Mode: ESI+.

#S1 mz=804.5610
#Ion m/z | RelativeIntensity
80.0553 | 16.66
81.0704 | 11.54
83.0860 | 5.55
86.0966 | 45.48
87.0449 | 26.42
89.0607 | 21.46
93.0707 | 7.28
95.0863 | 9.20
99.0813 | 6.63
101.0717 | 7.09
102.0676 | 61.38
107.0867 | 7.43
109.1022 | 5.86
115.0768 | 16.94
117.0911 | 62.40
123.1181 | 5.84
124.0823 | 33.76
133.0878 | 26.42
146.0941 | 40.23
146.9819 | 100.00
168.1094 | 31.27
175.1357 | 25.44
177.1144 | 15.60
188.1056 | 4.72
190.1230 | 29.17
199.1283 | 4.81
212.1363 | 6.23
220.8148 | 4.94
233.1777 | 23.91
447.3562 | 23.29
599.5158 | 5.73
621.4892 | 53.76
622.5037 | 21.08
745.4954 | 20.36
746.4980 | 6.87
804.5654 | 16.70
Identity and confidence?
Small ions: 101.0717 C4H9N2O+, 99.0813 C6H11O+, 95.0863 C7H11+, 93.0707 C7H9+, 87.0449 C4H7O2+, 86.0966 C5H12N+, 83.0860 C6H11+, 81.0704 C6H9+. Possible markers: 86.0966 (leucine or isoleucine immonium). RT = 6.3 min

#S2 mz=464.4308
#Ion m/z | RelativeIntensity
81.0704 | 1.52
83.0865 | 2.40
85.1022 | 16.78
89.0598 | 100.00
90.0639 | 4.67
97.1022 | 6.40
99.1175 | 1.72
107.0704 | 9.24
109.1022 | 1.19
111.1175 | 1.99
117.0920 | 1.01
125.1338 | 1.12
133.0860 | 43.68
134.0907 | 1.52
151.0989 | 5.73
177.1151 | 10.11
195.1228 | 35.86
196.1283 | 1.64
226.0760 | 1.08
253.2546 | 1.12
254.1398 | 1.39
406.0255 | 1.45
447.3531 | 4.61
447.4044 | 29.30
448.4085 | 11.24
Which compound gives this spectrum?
[M+NH4]+ of C26H54O5; a weak lead is 2-[2-[2-(2-octadecoxyethoxy)ethoxy]ethoxy]ethanol, CCCCCCCCCCCCCCCCCCOCCOCCOCCOCCO or something close to it. Likely class: Organooxygen compounds. RT = 6.3 min.
Chance of each structure for C26H54O5 [M+NH4]+: 2-[2-[2-(2-octadecoxyethoxy)ethoxy]ethoxy]ethanol, CCCCCCCCCCCCCCCCCCOCCOCCOCCOCCO 0.69 | not listed 0.31
Assigned peaks: m/z 85.1022 C6H13+ | m/z 97.1022 C7H13+ | m/z 107.0704 C4H11O3+ | m/z 195.1228 C8H19O5+ | m/z 447.4044 C26H55O5+ loss of NH3

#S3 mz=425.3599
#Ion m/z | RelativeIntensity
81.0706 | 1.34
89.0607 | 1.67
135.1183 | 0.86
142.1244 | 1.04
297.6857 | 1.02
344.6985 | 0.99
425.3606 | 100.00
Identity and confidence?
Ion formula C24H50NaO4+; adduct and structure open. Another ion of the same compound would help confirm this. RT = 6.3 min

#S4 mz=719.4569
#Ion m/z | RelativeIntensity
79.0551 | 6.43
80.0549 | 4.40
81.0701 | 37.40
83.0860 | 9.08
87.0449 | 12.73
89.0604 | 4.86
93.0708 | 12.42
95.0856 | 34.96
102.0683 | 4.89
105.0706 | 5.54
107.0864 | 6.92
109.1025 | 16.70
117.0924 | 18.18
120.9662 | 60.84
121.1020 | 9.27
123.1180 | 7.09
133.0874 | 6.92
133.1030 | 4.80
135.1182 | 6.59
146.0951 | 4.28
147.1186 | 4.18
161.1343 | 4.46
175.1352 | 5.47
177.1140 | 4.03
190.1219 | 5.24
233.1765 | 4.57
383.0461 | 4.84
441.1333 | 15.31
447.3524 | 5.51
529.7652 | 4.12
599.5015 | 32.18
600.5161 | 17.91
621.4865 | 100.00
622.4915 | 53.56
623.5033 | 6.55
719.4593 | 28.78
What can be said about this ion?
Small ions: 121.1020 C9H13+, 107.0864 C8H11+, 105.0706 C8H9+, 95.0856 C7H11+, 93.0708 C7H9+, 87.0449 C4H7O2+, 83.0860 C6H11+, 81.0701 C6H9+, 79.0551 C6H7+. RT = 6.3 min

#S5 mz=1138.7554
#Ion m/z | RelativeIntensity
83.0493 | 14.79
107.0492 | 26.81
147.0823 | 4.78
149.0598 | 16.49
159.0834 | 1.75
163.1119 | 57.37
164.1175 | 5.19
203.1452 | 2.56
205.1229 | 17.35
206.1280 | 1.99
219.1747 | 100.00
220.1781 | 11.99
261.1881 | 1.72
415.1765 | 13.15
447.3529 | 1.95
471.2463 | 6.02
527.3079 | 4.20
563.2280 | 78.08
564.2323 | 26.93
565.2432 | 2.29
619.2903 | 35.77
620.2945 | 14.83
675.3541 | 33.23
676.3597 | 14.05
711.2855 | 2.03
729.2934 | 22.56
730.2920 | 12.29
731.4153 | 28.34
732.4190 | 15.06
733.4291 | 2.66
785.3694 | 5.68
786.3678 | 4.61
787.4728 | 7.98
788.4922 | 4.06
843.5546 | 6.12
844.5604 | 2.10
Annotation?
Best ion formula, uncertain: C69H104NO12+. RT = 6.3 min.
Chance of each structure for C69H100O12 [M+NH4]+: CC(C)(C)c1cc(CCC(=O)OC(OC(=O)CCc2cc(C(C)(C)C)c(O)c(C(C)(C)C)c2)(OC(=O)CCc2cc(C(C)(C)C)c(O)c(C(C)(C)C)c2)OC(=O)CCc2cc(C(C)(C)C)c(O)c(C(C)(C)C)c2)cc(C(C)(C)C)c1O 0.11 | CC(C)(C)c1cc(CCC(=O)OCC(COC(=O)CCc2cc(C(C)(C)C)c(O)c(C(C)(C)C)c2)(COC(=O)CCc2cc(C(C)(C)C)c(O)c(C(C)(C)C)c2)COC(=O)CCc2cc(C(C)(C)C)c(O)c(C(C)(C)C)c2)ccc1O 0.09 | not listed 0.80
Assigned peaks: m/z 83.0493 C5H7O+ | m/z 107.0492 C7H7O+ | m/z 149.0598 C9H9O2+ | m/z 163.1119 C11H15O+ | m/z 205.1229 C13H17O2+ | m/z 219.1747 C15H23O+ | m/z 415.1765 C23H27O7+ | m/z 675.3541 C40H51O9+ | m/z 729.2934 C41H45O12+ | m/z 731.4153 C44H59O9+ | m/z 843.5546 C56H75O6+

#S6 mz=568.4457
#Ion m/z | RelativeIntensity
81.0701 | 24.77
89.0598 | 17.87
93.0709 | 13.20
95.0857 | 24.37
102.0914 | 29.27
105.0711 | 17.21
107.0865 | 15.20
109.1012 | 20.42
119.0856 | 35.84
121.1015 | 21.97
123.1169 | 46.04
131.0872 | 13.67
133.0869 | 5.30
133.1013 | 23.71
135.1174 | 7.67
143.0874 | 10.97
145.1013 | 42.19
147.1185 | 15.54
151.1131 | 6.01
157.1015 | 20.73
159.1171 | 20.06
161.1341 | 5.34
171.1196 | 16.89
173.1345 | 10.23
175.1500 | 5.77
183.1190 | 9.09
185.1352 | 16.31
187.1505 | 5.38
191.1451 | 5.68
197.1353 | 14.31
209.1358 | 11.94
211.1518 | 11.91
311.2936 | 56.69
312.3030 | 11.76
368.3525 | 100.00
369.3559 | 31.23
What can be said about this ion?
Small ions: 159.1171 C12H15+, 157.1015 C12H13+, 145.1013 C11H13+, 135.1174 C10H15+, 133.1013 C10H13+, 133.0869 C6H13O3+, 123.1169 C9H15+, 121.1015 C9H13+, 119.0856 C9H11+, 109.1012 C8H13+, 95.0857 C7H11+, 89.0598 C4H9O2+, 81.0701 C6H9+. Possible markers: 89.0598 (polyethylene glycol unit). RT = 6.3 min

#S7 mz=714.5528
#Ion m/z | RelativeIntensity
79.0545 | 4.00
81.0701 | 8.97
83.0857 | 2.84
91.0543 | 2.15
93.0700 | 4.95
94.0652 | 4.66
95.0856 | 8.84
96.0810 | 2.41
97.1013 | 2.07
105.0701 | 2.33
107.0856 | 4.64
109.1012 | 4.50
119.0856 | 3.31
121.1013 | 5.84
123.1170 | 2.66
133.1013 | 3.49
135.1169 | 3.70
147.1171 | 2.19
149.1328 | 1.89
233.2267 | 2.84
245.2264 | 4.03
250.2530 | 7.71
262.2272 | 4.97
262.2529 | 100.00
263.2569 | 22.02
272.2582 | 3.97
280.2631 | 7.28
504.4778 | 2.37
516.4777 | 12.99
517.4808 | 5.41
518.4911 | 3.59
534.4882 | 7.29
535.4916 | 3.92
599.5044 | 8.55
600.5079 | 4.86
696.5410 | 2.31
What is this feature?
A weak lead: HexCer 34:2;O3, C40H75NO9, [M+H]+. RT = 6.3 min.
Assigned peaks: m/z 81.0701 C6H9+ | m/z 93.0700 C7H9+ | m/z 94.0652 C6H8N+ | m/z 95.0856 C7H11+ | m/z 107.0856 C8H11+ | m/z 109.1012 C8H13+ | m/z 121.1013 C9H13+ | m/z 245.2264 C18H29+ | m/z 250.2530 C17H32N+ | m/z 262.2529 C18H32N+ | m/z 280.2631 C18H34NO+ | m/z 516.4777 C34H62NO2+ | m/z 534.4882 C34H64NO3+ | m/z 599.5044 C39H67O4+

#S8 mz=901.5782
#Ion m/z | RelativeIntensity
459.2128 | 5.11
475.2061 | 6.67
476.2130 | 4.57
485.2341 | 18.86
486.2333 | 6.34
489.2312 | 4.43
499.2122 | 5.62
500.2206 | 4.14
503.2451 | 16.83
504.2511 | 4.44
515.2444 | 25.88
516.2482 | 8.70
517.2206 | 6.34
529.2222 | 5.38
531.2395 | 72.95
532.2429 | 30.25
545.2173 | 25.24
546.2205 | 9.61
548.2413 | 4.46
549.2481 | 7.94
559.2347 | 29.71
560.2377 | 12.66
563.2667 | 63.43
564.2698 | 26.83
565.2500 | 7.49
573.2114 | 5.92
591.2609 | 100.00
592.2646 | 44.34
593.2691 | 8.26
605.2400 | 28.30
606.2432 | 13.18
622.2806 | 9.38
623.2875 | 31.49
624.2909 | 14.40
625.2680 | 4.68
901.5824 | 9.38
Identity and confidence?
Likely formula C56H76N4O6 ([M+H]+, ion C56H77N4O6+). RT = 6.3 min.
Chance of each structure for C56H76N4O6 [M+H]+: C=CC1=C(C)C2=NC1=CC1=NC(=CC3=C(C)C4=C(O)C(OC)(C(=O)OC)C(=C5NC(=C2)C(C)C5CCC(=O)OCC=C(C)CCCC(C)CCCC(C)CCCC(C)C)C4=N3)C(CC)=C1C 0.19 | not listed 0.81
Assigned peaks: m/z 459.2128 C36H27+ | m/z 475.2061 C36H27O+ | m/z 476.2130 C34H26N3+ | m/z 529.2222 C33H29N4O3+ | m/z 531.2395 C33H31N4O3+ | m/z 545.2173 C33H29N4O4+ | m/z 548.2413 C35H34NO5+ | m/z 549.2481 C33H33N4O4+ | m/z 559.2347 C34H31N4O4+ | m/z 563.2667 C34H35N4O4+ | m/z 591.2609 C35H35N4O5+ | m/z 605.2400 C35H33N4O6+ | m/z 623.2875 C36H39N4O6+ | m/z 901.5824 C56H77N4O6+ (precursor)

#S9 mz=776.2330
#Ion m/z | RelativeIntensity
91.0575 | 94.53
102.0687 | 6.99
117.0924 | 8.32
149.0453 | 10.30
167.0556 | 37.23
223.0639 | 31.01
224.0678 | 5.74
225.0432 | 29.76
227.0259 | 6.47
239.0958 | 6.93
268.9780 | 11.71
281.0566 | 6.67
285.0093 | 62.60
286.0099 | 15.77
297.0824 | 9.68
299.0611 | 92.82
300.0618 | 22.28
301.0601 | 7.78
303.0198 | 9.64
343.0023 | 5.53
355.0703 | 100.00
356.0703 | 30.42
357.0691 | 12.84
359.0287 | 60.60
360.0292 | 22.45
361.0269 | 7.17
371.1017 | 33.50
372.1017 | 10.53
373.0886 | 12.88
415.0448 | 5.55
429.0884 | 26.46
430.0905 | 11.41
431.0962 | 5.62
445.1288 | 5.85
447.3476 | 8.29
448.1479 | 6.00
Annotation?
Likely siloxane background ion. RT = 6.3 min

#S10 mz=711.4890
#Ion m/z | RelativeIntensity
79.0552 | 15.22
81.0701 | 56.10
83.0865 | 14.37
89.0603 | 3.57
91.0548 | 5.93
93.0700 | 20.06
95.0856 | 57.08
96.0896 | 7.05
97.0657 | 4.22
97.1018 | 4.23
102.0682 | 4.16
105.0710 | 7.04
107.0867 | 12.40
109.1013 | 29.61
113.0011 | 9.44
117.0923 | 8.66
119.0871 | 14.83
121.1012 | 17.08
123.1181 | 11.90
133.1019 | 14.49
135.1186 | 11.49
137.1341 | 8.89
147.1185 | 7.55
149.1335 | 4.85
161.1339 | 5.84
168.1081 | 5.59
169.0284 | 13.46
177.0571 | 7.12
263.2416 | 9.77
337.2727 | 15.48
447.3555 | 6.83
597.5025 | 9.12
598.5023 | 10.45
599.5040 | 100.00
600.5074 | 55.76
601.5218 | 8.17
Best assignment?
Likely formula C38H71O8P ([M+Na]+, ion C38H71NaO8P+). What was isolated is the M+2 isotope of that ion. RT = 6.4 min

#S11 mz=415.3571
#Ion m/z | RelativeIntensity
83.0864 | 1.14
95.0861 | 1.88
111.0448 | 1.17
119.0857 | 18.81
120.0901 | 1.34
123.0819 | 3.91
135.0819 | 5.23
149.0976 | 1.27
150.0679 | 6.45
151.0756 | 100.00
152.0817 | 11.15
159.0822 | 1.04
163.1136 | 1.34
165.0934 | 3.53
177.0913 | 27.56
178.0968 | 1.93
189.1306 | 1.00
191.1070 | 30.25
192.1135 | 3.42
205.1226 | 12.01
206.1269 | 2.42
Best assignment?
Best ion formula, uncertain: C28H47O2+. Likely class: Prenol lipids. RT = 6.4 min.
Chance of each structure for C28H46O2 [M+H]+: CC(C)=CCCC(C)CCCC(C)CCCC1(C)CCc2cc(O)c(C)c(C)c2O1 0.28 | CC(C)=CCCC(C)CCCC(C)CCCC1(C)CCc2c(C)c(O)cc(C)c2O1 0.13 | not listed 0.59
Assigned peaks: m/z 119.0857 C9H11+ | m/z 151.0756 C9H11O2+ | m/z 177.0913 C11H13O2+ | m/z 191.1070 C12H15O2+ | m/z 205.1226 C13H17O2+

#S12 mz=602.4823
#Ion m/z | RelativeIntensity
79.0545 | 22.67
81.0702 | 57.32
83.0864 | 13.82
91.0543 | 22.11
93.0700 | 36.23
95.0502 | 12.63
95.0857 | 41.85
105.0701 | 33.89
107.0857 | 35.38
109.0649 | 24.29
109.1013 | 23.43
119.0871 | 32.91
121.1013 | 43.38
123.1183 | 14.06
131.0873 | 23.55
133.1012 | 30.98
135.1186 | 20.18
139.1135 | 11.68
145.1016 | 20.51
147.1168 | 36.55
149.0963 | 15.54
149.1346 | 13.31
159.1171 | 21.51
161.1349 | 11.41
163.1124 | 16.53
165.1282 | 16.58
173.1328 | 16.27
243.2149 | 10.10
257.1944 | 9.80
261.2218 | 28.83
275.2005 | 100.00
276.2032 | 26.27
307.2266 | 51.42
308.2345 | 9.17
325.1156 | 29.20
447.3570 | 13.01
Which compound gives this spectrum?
Best ion formula, uncertain: C37H64NO5+. Another ion of the same compound would help confirm this. RT = 6.4 min.
Assigned peaks: m/z 79.0545 C6H7+ | m/z 81.0702 C6H9+ | m/z 83.0864 C6H11+ | m/z 91.0543 C7H7+ | m/z 93.0700 C7H9+ | m/z 95.0857 C7H11+ | m/z 105.0701 C8H9+ | m/z 107.0857 C8H11+ | m/z 109.0649 C7H9O+ | m/z 109.1013 C8H13+ | m/z 121.1013 C9H13+ | m/z 133.1012 C10H13+ | m/z 145.1016 C11H13+ | m/z 147.1168 C11H15+ | m/z 149.0963 C10H13O+ | m/z 159.1171 C12H15+ | m/z 163.1124 C11H15O+ | m/z 165.1282 C11H17O+ | m/z 173.1328 C13H17+ | m/z 261.2218 C18H29O+ | m/z 275.2005 C18H27O2+ | m/z 307.2266 C19H31O3+

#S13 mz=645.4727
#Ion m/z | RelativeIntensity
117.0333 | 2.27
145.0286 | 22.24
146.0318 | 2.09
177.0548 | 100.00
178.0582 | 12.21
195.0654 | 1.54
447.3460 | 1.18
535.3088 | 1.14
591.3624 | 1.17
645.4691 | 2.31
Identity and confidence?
Best ion formula, uncertain: C39H65O7+. RT = 6.4 min.
Assigned peaks: m/z 145.0286 C9H5O2+ | m/z 177.0548 C10H9O3+ | m/z 645.4691 C39H65O7+ (precursor)

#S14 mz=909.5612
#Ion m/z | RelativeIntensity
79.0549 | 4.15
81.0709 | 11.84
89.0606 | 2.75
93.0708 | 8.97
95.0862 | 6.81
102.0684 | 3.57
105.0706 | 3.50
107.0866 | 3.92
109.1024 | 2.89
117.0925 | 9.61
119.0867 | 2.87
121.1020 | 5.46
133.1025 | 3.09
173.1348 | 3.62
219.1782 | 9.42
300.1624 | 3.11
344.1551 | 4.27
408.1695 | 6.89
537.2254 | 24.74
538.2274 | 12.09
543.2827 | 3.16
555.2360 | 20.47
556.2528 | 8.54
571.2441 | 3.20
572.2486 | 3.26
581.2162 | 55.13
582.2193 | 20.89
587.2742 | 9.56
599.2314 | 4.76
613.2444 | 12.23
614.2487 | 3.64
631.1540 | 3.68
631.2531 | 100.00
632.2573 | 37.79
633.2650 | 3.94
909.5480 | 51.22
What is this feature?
Small ions: 121.1020 C9H13+, 95.0862 C7H11+, 93.0708 C7H9+. RT = 6.4 min

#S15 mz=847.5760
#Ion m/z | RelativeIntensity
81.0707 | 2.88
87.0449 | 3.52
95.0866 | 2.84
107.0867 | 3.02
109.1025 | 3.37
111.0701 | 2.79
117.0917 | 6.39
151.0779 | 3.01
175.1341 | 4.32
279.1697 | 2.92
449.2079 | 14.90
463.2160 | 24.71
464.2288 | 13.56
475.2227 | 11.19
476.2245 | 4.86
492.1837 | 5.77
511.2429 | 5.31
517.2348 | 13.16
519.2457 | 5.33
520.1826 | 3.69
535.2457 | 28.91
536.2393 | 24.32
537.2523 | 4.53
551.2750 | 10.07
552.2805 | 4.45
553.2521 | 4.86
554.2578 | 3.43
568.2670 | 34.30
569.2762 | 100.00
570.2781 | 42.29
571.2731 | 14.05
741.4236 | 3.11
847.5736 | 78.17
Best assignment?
Best ion formula, uncertain: C53H75N4O5+. RT = 6.4 min.
Assigned peaks: m/z 117.0917 C6H13O2+ | m/z 449.2079 C26H29N2O5+ | m/z 463.2160 C34H27N2+ | m/z 464.2288 C27H32N2O5+• | m/z 475.2227 C28H31N2O5+ | m/z 492.1837 C31H26NO5+ | m/z 517.2348 C35H33O4+ | m/z 535.2457 C35H35O5+ | m/z 536.2393 C32H32N4O4+• | m/z 568.2670 C33H36N4O5+• | m/z 569.2762 C33H37N4O5+ | m/z 847.5736 C53H75N4O5+ (precursor)

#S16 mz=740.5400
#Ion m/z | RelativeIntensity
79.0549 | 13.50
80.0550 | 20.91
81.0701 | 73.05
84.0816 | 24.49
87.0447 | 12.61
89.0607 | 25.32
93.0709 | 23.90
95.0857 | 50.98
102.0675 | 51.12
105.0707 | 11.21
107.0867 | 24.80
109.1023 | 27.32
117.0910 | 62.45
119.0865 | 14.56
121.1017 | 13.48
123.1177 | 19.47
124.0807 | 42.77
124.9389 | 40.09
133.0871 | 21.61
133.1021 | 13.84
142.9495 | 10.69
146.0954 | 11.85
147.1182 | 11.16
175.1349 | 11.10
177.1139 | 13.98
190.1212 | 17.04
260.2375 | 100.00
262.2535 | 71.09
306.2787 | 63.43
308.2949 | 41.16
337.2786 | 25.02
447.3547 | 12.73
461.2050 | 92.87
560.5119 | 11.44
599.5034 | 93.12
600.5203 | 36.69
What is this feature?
Best ion formula, uncertain: C38H79NO10P+. Another ion of the same compound would help confirm this. RT = 6.4 min.
Assigned peaks: m/z 79.0549 C6H7+ | m/z 81.0701 C6H9+ | m/z 87.0447 C4H7O2+ | m/z 93.0709 C7H9+ | m/z 95.0857 C7H11+ | m/z 105.0707 C8H9+ | m/z 117.0910 C6H13O2+ | m/z 119.0865 C9H11+ | m/z 121.1017 C9H13+ | m/z 123.1177 C9H15+ | m/z 133.1021 C10H13+ | m/z 175.1349 C12H17N+• | m/z 260.2375 C18H30N+ | m/z 262.2535 C18H32N+ | m/z 306.2787 C20H36NO+ | m/z 308.2949 C20H38NO+ | m/z 600.5203 C35H70NO6+

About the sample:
Source: Zea mays
MS platform: Q-Exactive
Preparation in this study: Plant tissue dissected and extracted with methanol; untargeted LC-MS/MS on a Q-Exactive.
Material: corn plant tissue
Treatment: untreated control
Extract: methanol
Dataset: Corn-Bacillus Interaction V
